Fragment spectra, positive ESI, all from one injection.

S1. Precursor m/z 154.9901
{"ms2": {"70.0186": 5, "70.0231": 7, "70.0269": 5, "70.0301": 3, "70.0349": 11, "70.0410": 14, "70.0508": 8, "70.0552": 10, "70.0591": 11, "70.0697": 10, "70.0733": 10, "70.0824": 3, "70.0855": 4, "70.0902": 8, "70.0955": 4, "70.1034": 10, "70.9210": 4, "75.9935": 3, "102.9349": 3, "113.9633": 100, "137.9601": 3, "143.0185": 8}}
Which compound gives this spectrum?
Reads as inorganic or metal-containing ion. This scan alone may not settle the call. Estimated probability 0.78. RT 620 s.

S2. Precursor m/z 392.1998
{"ms2": {"129.0695": 3, "146.0960": [5, "C10H12N+"], "156.0110": [49, "C6H6NO2S+"], "164.1068": [6, "C10H14NO+"], "200.1432": [7, "C14H18N+"], "202.1587": [8, "C14H20N+"], "216.1385": [5, "C14H18NO+"], "217.1696": 3, "218.1540": [5, "C14H20NO+"], "241.1001": [100, "C11H17N2O2S+"], "270.2235": 2, "271.1099": 2, "341.0476": 2, "341.1533": 3, "341.1921": 5, "343.0516": 2, "352.9500": 2, "357.1621": [14, "C20H25N2O2S+"], "374.1881": [11, "C20H28N3O2S+"], "375.1724": [13, "C20H27N2O3S+"]}}
Annotation?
Tentatively CC(C)CN(CC(O)C(N)Cc1ccccc1)S(=O)(=O)c1ccc(N)cc1 or a related isomer (C20H29N3O3S, [M+H]+). Class: Benzene and substituted derivatives. Estimated probability 0.53. RT 578 s.
Possible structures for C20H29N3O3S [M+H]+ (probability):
  0.41 CC(C)CN(CC(O)C(N)Cc1ccccc1)S(=O)(=O)c1ccc(N)cc1
  0.59 something else

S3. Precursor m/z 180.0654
{"ms2": {"70.0411": 7, "70.0466": 8, "70.0485": 5, "70.0527": 9, "70.0576": 7, "70.0637": 10, "70.0689": 16, "70.0742": 8, "70.0785": 7, "70.0850": 29, "70.0911": 13, "70.0964": 9, "70.1000": 5, "70.1042": 16, "96.9180": 6, "105.0332": [100, "C7H5O+"], "120.1012": 6, "125.1355": 5, "138.9146": 5, "162.0550": [24, "C9H8NO2+"], "164.1158": 4, "168.0887": 6}}
Best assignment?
Tentatively Hippuric acid, O=C(O)CNC(=O)c1ccccc1 or a related isomer (C9H9NO3, [M+H]+). Estimated probability 0.62. RT 579 s.
Possible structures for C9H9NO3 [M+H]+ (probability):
  0.35 Hippuric acid, O=C(O)CNC(=O)c1ccccc1
  0.65 something else

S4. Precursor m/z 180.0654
{"ms2": {"70.0621": 6, "70.0666": 4, "70.0694": 5, "70.0727": 6, "70.0799": 8, "70.0850": 6, "70.0894": 11, "70.0965": 8, "70.0994": 5, "70.1031": 8, "70.9211": 3, "94.8855": 3, "105.0331": [100, "C7H5O+"], "120.0803": 9, "120.0895": 6, "134.0593": 3, "138.0906": 18, "152.0708": [5, "C8H10NO2+"], "162.0546": [24, "C9H8NO2+"], "162.0916": 12, "162.1353": 16, "168.0937": 3}}
Which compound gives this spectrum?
Tentatively Hippuric acid, O=C(O)CNC(=O)c1ccccc1 or a related isomer (C9H9NO3, [M+H]+). Estimated probability 0.61. RT 414 s.
Possible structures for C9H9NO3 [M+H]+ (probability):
  0.35 Hippuric acid, O=C(O)CNC(=O)c1ccccc1
  0.65 something else

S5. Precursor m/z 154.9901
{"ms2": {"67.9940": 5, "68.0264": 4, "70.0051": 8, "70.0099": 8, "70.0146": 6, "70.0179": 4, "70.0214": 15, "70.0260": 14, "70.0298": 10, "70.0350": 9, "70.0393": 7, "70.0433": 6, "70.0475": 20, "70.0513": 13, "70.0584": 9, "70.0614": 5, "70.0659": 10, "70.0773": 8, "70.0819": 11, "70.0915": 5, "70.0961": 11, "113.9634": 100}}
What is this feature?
Reads as inorganic or metal-containing ion. This scan alone may not settle the call. Estimated probability 0.78. RT 669 s.

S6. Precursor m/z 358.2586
{"ms2": {"107.0856": [8, "C8H11+"], "119.0853": [13, "C9H11+"], "133.1005": [10, "C10H13+"], "137.1323": [48, "C10H17+"], "151.1473": [9, "C11H19+"], "161.1323": [100, "C12H17+"], "170.9450": 10, "179.1428": [94, "C12H19O+"], "194.7879": 17, "194.8619": 11, "194.9512": 7, "197.1528": [11, "C12H21O2+"], "281.1748": [56, "C16H25O4+"], "321.7280": 8, "321.8764": 8, "341.1570": 47, "341.2023": 7, "341.2580": 8, "343.0676": 15, "348.8667": 8, "352.9181": 9, "353.2226": 13}}
Identity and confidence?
Tentative composition C19H36NO5+. Estimated probability 0.73. RT 436 s.

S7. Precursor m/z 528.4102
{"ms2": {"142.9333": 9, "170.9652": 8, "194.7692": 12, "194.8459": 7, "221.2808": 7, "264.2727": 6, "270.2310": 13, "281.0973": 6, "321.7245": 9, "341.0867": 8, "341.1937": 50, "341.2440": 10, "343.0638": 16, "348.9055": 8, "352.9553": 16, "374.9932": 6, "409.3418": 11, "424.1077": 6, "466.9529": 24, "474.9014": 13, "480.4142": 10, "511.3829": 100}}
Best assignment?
Precursor loses NH3 to 511.3829. RT 625 s.

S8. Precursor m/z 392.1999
{"ms2": {"120.1142": 5, "156.0109": [46, "C6H6NO2S+"], "164.1080": 5, "194.8152": 8, "194.8936": 6, "200.1424": [7, "C14H18N+"], "202.1590": [9, "C14H20N+"], "216.1380": [4, "C14H18NO+"], "218.1528": [5, "C14H20NO+"], "241.1002": [100, "C11H17N2O2S+"], "270.2282": 4, "270.2687": 4, "321.7035": 5, "321.9099": 5, "341.1615": 5, "341.2180": 24, "343.0610": 7, "352.9401": 4, "352.9946": 5, "357.1617": [15, "C20H25N2O2S+"], "374.1918": 7, "375.1712": 10}}
Annotation?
Tentatively CC(C)CN(CC(O)C(N)Cc1ccccc1)S(=O)(=O)c1ccc(N)cc1 or a related isomer (C20H29N3O3S, [M+H]+). Estimated probability 0.52. RT 629 s.
Possible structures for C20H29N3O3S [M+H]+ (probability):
  0.40 CC(C)CN(CC(O)C(N)Cc1ccccc1)S(=O)(=O)c1ccc(N)cc1
  0.60 something else

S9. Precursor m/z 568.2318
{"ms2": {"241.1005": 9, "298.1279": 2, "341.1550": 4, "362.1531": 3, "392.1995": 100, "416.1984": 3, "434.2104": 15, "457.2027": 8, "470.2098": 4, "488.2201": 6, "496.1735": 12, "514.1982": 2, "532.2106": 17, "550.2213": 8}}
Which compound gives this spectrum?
Precursor loses 2 H2O to 532.2106, C6H8O6 to 392.1995. Candidate ion formulas, none certain: C34H34NO7+, score 0.81; C26H38N3O9S+, score 0.08. Under C34H34NO7+: assigned ions: 550.2213 C34H32NO6+, 532.2106 C34H30NO5+, 496.1735 C30H26NO6+, 488.2201 C33H30NO3+, 434.2104 C30H28NO2+, 392.1995 C28H26NO+, 241.1005 C19H13+. RT 403 s.

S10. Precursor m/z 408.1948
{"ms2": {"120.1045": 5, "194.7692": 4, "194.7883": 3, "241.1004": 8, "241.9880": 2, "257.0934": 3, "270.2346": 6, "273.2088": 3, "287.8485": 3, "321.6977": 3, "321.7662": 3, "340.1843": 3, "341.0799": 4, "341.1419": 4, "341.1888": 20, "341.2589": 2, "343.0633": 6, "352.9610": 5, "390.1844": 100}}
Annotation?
Precursor loses H2O to 390.1844. Candidate ion formulas, none certain: C28H26NO2+, score 0.70; C20H30N3O4S+, score 0.26. Top candidate: [M+H]+ of C28H25NO2. Under C28H26NO2+: fragments: 390.1844 C28H24NO+, 341.1888 C25H25O+, 241.1004 C19H13+. RT 513 s.

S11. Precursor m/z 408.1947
{"ms2": {"120.0978": 3, "129.0701": 3, "146.0963": 2, "156.0111": [24, "C6H6NO2S+"], "164.1064": [4, "C10H14NO+"], "176.1052": 4, "194.7648": 2, "199.0531": 34, "217.1457": [19, "C14H19NO+•"], "218.1533": [5, "C14H20NO+"], "227.0850": 8, "234.1472": 6, "257.0953": [20, "C11H17N2O3S+"], "269.0929": 3, "270.2190": 4, "341.1577": 10, "343.0558": 3, "348.9159": 2, "352.9372": 2, "373.1584": [6, "C20H25N2O3S+"], "390.1842": [100, "C20H28N3O3S+"], "391.1689": [5, "C20H27N2O4S+"]}}
Identity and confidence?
C20H30N3O4S+; most likely C20H29N3O4S as [M+H]+. No structure assigned. Estimated probability 0.81. RT 485 s.
Possible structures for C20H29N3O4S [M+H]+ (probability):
  0.14 CC(C)(O)CN(CC(O)C(N)Cc1ccccc1)S(=O)(=O)c1ccc(N)cc1
  0.05 CC(C)CN(CC(O)C(N)Cc1ccccc1O)S(=O)(=O)c1ccc(N)cc1 (in silico)
  0.05 CC(C)CN(CC(O)C(N)Cc1cccc(O)c1)S(=O)(=O)c1ccc(N)cc1 (in silico)
  0.76 something else

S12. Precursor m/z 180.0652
{"ms2": {"70.0428": 4, "70.0473": 4, "70.0555": 8, "70.0645": 4, "70.0729": 15, "70.0803": 5, "70.0840": 6, "70.0899": 9, "70.0952": 7, "70.1030": 5, "70.9209": 4, "94.8876": 4, "105.0331": [100, "C7H5O+"], "120.0807": 9, "120.0911": 6, "136.1114": 6, "138.0911": 17, "162.0547": [21, "C9H8NO2+"], "162.0919": 9, "162.1353": 8, "168.0973": 4, "172.9305": 4}}
What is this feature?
Tentatively Hippuric acid, O=C(O)CNC(=O)c1ccccc1 or a related isomer (C9H9NO3, [M+H]+). Class: Benzene and substituted derivatives. Estimated probability 0.62. RT 466 s.
Possible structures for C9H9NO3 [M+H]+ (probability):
  0.35 Hippuric acid, O=C(O)CNC(=O)c1ccccc1
  0.65 something else

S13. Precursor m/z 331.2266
{"ms2": {"120.0906": 6, "160.1136": 5, "168.0934": 8, "172.9494": 7, "194.7901": 12, "194.8314": 7, "194.8700": 10, "194.9496": 6, "195.0231": 5, "226.1820": 7, "252.9965": 8, "253.1943": [8, "C19H25+"], "270.2319": 11, "271.2046": [14, "C19H27O+"], "277.1963": 5, "283.2055": [10, "C20H27O+"], "295.2065": 42, "301.2166": [26, "C20H29O2+"], "304.0575": 5, "313.2162": [100, "C21H29O2+"], "321.8994": 6, "322.0139": 6}}
Best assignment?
C21H31O3+; most likely C21H30O3 as [M+H]+. No structure assigned. Class: Steroids and steroid derivatives. Estimated probability 0.71. RT 433 s.

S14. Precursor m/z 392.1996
{"ms2": {"129.0695": 2, "146.0961": 4, "156.0111": [52, "C6H6NO2S+"], "164.1066": [6, "C10H14NO+"], "200.1431": [8, "C14H18N+"], "201.1509": 3, "202.1586": [9, "C14H20N+"], "216.1379": [5, "C14H18NO+"], "217.1695": 4, "218.1537": [5, "C14H20NO+"], "241.1002": [100, "C11H17N2O2S+"], "357.1625": [12, "C20H25N2O2S+"], "374.1891": [9, "C20H28N3O2S+"], "375.1730": [11, "C20H27N2O3S+"]}}
What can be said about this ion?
Tentatively CC(C)CN(CC(O)C(N)Cc1ccccc1)S(=O)(=O)c1ccc(N)cc1 or a related isomer (C20H29N3O3S, [M+H]+). Estimated probability 0.53. RT 417 s.
Possible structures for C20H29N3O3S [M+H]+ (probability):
  0.42 CC(C)CN(CC(O)C(N)Cc1ccccc1)S(=O)(=O)c1ccc(N)cc1
  0.58 something else

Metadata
Organism or sample type: Homo sapiens
Instrument: LTQ Orbitrap
Material: urine
Method: positive ionization, DDA, LTQ Orbitrap
Treatment: blueberry (Vaccinium corymbosum) supplement
Time: 48 h
Project: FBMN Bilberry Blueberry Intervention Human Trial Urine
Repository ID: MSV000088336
